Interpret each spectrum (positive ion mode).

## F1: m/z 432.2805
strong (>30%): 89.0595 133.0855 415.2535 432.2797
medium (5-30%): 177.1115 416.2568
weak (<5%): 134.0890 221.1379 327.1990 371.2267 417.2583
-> Likely Nonaethylene glycol, OCCOCCOCCOCCOCCOCCOCCOCCOCCO (C18H38O10, [M+NH4]+). Class: Organooxygen compounds. (p = 0.87). Eluted at 155 s.
Peak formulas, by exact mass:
  89.0595 C4H9O2+ (piece *CCOCCO)
  221.1379 C10H21O5+ (piece *CCOCCOCCOCCOCCO)
  415.2535 C18H39O10+ (loss of NH3)
  432.2797 C18H42NO10+ precursor
Possible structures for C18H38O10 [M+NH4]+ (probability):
  Nonaethylene glycol, OCCOCCOCCOCCOCCOCCOCCOCCOCCO (87%)
  other (13%)

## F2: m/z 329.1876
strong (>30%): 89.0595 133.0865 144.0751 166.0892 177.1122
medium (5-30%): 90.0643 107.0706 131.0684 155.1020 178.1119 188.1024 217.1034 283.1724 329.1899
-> Ion formula probably C19H25N2O3+. This scan alone may not settle the call. Eluted at 179 s.

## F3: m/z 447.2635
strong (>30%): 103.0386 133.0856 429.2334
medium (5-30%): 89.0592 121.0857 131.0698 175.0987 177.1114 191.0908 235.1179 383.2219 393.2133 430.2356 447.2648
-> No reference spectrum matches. Formula: undetermined. Low-mass fragments fit 121.0857 C5H13O3+, 103.0386 C4H7O3+, 89.0592 C4H9O2+. Often a marker: 89.0592 (polyethylene glycol unit); isomers are possible. Eluted at 157 s.

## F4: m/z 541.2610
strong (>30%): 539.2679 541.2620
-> Ion formula probably C22H46KO12+. This ion alone may not settle the call. Eluted at 166 s.

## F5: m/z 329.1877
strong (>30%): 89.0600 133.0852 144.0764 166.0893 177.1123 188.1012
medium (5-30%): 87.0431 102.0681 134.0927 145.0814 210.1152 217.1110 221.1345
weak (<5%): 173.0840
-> Ion formula probably C19H25N2O3+. This scan alone may not settle the call. Eluted at 180 s.

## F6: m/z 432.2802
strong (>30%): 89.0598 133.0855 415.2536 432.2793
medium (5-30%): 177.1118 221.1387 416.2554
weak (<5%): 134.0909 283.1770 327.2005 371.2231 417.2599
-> Likely Nonaethylene glycol, OCCOCCOCCOCCOCCOCCOCCOCCOCCO (C18H38O10, [M+NH4]+). Class: Organooxygen compounds. (p = 0.87). Eluted at 154 s.
Peak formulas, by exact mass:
  89.0598 C4H9O2+ (piece *CCOCCO)
  221.1387 C10H21O5+ (piece *CCOCCOCCOCCOCCO)
  415.2536 C18H39O10+ (loss of NH3)
  432.2793 C18H42NO10+ precursor
Possible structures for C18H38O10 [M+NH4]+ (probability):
  Nonaethylene glycol, OCCOCCOCCOCCOCCOCCOCCOCCOCCO (87%)
  other (13%)

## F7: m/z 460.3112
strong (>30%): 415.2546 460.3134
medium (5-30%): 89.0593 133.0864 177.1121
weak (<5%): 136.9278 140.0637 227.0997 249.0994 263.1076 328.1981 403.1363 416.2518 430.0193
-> C20H46NO10+; most likely C20H42O10 as [M+NH4]+. No structure assigned. Class: Organooxygen compounds. This scan alone may not settle the call. (p = 0.81). Eluted at 155 s.
Peak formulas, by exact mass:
  89.0593 C4H9O2+
  415.2546 C18H39O10+ (loss of C2H7N)
  460.3134 C20H46NO10+ precursor
Possible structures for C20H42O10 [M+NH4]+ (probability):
  PEG-10EO, CCOCCOCCOCCOCCOCCOCCOCCOCCOCCO (44%)
  other (56%)

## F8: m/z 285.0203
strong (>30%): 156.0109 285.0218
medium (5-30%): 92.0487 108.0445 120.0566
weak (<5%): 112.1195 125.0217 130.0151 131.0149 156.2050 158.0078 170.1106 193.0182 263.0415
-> Likely Sulfachloropyridazine, Nc1ccc(S(=O)(=O)Nc2ccc(Cl)nn2)cc1 (C10H9ClN4O2S, [M+H]+). Class: Benzene and substituted derivatives. (p = 0.88). Eluted at 166 s.
Peak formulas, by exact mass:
  92.0487 C6H6N+ (piece *c1ccc(N)cc1)
  108.0445 C6H6NO+ (loss of C4H4ClN3OS)
  156.0109 C6H6NO2S+ (piece *S(=O)(=O)c1ccc(N)cc1)
  285.0218 C10H10ClN4O2S+ precursor
Possible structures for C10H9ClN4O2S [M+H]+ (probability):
  Sulfachloropyridazine, Nc1ccc(S(=O)(=O)Nc2ccc(Cl)nn2)cc1 (88%)
  Sulfaclozine, Nc1ccc(S(=O)(=O)Nc2cncc(Cl)n2)cc1 (4%)
  other (8%)

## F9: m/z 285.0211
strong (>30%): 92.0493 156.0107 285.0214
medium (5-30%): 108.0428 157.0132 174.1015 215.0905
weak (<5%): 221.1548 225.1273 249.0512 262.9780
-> Likely Sulfachloropyridazine, Nc1ccc(S(=O)(=O)Nc2ccc(Cl)nn2)cc1 (C10H9ClN4O2S, [M+H]+). Class: Benzene and substituted derivatives. (p = 0.89). Eluted at 163 s.
Peak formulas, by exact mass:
  92.0493 C6H6N+ (piece *c1ccc(N)cc1)
  108.0428 C4H4N4+•
  156.0107 C6H6NO2S+ (piece *S(=O)(=O)c1ccc(N)cc1)
  285.0214 C10H10ClN4O2S+ precursor
Possible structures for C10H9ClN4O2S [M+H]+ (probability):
  Sulfachloropyridazine, Nc1ccc(S(=O)(=O)Nc2ccc(Cl)nn2)cc1 (89%)
  Sulfaclozine, Nc1ccc(S(=O)(=O)Nc2cncc(Cl)n2)cc1 (4%)
  other (7%)

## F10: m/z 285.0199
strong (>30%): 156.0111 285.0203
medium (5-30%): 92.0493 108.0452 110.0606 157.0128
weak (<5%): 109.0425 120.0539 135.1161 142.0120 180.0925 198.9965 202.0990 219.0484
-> [M+H]+ of C10H9ClN4O2S; probably Sulfachloropyridazine, Nc1ccc(S(=O)(=O)Nc2ccc(Cl)nn2)cc1 or a near isomer. Class: Benzene and substituted derivatives. This scan alone may not settle the call. (p = 0.81). Eluted at 164 s.
Peak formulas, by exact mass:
  92.0493 C6H6N+ (loss of C4H4ClN3O2S)
  108.0452 C6H6NO+ (loss of C4H4ClN3OS)
  110.0606 C6H8NO+ (loss of C4H2ClN3OS)
  156.0111 C6H6NO2S+ (loss of C4H4ClN3)
  285.0203 C10H10ClN4O2S+ precursor
Possible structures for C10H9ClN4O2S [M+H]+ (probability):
  Sulfaclozine, Nc1ccc(S(=O)(=O)Nc2cncc(Cl)n2)cc1 (30%)
  Sulfachloropyridazine, Nc1ccc(S(=O)(=O)Nc2ccc(Cl)nn2)cc1 (23%)
  sulfachlorpyrazine, Nc1ccc(S(=O)(=O)Nc2cnc(Cl)cn2)cc1 (3%)
  other (44%)

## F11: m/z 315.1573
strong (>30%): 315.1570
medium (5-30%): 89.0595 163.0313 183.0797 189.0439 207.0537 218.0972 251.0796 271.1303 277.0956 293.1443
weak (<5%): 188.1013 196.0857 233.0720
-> Ion formula probably C19H23O4+. This scan alone may not settle the call. Eluted at 175 s.

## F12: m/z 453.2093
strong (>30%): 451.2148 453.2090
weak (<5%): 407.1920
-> The ion is C18H38KO10+. This ion alone may not settle the call. Eluted at 155 s.

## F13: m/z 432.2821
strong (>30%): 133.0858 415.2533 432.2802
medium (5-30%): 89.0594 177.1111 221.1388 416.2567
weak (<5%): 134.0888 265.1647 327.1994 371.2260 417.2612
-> Likely Nonaethylene glycol, OCCOCCOCCOCCOCCOCCOCCOCCOCCO (C18H38O10, [M+NH4]+). Class: Organooxygen compounds. (p = 0.87). Eluted at 157 s.
Peak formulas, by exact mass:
  89.0594 C4H9O2+ (piece *CCOCCO)
  221.1388 C10H21O5+ (piece *CCOCCOCCOCCOCCO)
  415.2533 C18H39O10+ (loss of NH3)
  432.2802 C18H42NO10+ precursor
Possible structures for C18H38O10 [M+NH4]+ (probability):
  Nonaethylene glycol, OCCOCCOCCOCCOCCOCCOCCOCCOCCO (87%)
  other (13%)

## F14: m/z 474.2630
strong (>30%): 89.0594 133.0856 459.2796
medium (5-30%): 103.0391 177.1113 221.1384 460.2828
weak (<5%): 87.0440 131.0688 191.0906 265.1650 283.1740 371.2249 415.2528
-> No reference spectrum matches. Formula: undetermined. Low-mass fragments fit 103.0391 C4H7O3+, 89.0594 C4H9O2+. Often a marker: 89.0594 (polyethylene glycol unit); isomers are possible. Eluted at 162 s.

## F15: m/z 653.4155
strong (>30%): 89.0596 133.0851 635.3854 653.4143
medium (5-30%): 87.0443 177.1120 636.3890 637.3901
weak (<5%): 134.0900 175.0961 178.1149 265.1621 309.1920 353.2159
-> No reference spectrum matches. Formula: undetermined. Low-mass fragments fit 89.0596 C4H9O2+, 87.0443 C4H7O2+. Often a marker: 89.0596 (polyethylene glycol unit); isomers are possible. Eluted at 179 s.

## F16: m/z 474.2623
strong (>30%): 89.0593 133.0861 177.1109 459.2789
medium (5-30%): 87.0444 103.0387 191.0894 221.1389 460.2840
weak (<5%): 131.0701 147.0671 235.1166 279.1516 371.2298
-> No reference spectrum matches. Formula: undetermined. Low-mass fragments fit 103.0387 C4H7O3+, 89.0593 C4H9O2+, 87.0444 C4H7O2+. Often a marker: 89.0593 (polyethylene glycol unit); isomers are possible. Eluted at 164 s.

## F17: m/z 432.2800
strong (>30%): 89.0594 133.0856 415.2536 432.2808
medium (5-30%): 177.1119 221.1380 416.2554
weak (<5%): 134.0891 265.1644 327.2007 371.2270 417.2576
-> Likely Nonaethylene glycol, OCCOCCOCCOCCOCCOCCOCCOCCOCCO (C18H38O10, [M+NH4]+). Class: Organooxygen compounds. (p = 0.87). Eluted at 154 s.
Peak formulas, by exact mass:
  89.0594 C4H9O2+ (piece *CCOCCO)
  221.1380 C10H21O5+ (piece *CCOCCOCCOCCOCCO)
  415.2536 C18H39O10+ (loss of NH3)
  432.2808 C18H42NO10+ precursor
Possible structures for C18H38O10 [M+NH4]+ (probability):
  Nonaethylene glycol, OCCOCCOCCOCCOCCOCCOCCOCCOCCO (87%)
  other (13%)

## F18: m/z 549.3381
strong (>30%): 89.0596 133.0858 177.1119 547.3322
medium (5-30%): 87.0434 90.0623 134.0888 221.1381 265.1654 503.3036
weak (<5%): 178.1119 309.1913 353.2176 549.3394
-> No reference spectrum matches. Formula: undetermined. Low-mass fragments fit 89.0596 C4H9O2+, 87.0434 C4H7O2+. Often a marker: 89.0596 (polyethylene glycol unit); isomers are possible. Eluted at 173 s.

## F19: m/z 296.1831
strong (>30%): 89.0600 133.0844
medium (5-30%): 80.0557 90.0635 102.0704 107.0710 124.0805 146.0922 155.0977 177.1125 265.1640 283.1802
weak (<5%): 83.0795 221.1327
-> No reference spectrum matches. Formula: undetermined. Low-mass fragments fit 107.0710 C4H11O3+, 89.0600 C4H9O2+. Often a marker: 89.0600 (polyethylene glycol unit); isomers are possible. Eluted at 175 s.

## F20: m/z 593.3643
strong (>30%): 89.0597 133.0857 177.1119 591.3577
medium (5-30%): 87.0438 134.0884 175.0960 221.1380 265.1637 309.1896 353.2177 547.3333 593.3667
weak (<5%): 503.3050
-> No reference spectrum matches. Formula: undetermined. Low-mass fragments fit 89.0597 C4H9O2+, 87.0438 C4H7O2+. Often a marker: 89.0597 (polyethylene glycol unit); isomers are possible. Eluted at 177 s.

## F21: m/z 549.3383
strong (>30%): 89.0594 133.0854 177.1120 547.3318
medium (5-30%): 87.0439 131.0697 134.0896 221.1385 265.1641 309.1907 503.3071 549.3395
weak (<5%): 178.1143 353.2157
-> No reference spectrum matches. Formula: undetermined. Low-mass fragments fit 89.0594 C4H9O2+, 87.0439 C4H7O2+. Often a marker: 89.0594 (polyethylene glycol unit); isomers are possible. Eluted at 172 s.

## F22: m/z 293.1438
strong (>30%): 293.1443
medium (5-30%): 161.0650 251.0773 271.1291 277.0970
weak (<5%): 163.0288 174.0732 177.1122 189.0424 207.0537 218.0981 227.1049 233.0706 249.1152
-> Likely calcium adduct ion: CaC15H25O3+. (p = 0.55). Eluted at 171 s.

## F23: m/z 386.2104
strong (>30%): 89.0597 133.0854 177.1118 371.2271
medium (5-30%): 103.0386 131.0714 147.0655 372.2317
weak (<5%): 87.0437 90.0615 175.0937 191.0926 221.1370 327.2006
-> Likely magnesium adduct ion: MgC13H34N2O9+. (p = 0.74). Eluted at 150 s.

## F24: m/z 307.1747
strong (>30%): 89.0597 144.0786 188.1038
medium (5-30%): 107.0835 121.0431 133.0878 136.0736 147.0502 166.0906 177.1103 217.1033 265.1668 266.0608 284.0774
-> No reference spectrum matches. Ranked ion formulas (unconfirmed): C14H27O7+ 0.18. Low-mass fragments fit 89.0597 C4H9O2+. Often a marker: 89.0597 (polyethylene glycol unit); isomers are possible. Eluted at 175 s.

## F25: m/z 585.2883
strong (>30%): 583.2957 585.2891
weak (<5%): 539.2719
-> Ion formula probably C24H50KO13+. This scan alone may not settle the call. Eluted at 171 s.

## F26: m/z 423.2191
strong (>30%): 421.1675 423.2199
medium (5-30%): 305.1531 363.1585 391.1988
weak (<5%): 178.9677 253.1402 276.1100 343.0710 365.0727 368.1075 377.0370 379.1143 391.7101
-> Ion formula probably C26H32ClN2O+. This scan alone may not settle the call. Much of the strong signal is not assigned to this ion. Eluted at 152 s.

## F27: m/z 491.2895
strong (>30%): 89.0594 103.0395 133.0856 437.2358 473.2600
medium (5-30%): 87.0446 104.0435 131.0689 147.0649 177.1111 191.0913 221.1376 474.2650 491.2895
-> Ion formula probably C28H44O5P+. The call may need more than this one scan. Eluted at 162 s.

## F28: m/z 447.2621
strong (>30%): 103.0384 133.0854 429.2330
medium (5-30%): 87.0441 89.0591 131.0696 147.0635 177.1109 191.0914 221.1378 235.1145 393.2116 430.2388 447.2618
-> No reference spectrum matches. Formula: undetermined. Low-mass fragments fit 103.0384 C4H7O3+, 89.0591 C4H9O2+, 87.0441 C4H7O2+. Often a marker: 89.0591 (polyethylene glycol unit); isomers are possible. Eluted at 156 s.

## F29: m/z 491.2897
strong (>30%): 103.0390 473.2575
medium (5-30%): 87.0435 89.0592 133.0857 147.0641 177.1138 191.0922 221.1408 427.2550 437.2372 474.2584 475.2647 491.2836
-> Ion formula probably C28H44O5P+. The call may need more than this one scan. Eluted at 164 s.

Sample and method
Sample origin: Homo sapiens
Mass spectrometer: maXis
Study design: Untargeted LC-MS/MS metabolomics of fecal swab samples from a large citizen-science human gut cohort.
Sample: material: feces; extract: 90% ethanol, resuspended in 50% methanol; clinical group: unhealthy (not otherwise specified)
Project: AmericanGut3K dataset
Keywords: Fecal
Repository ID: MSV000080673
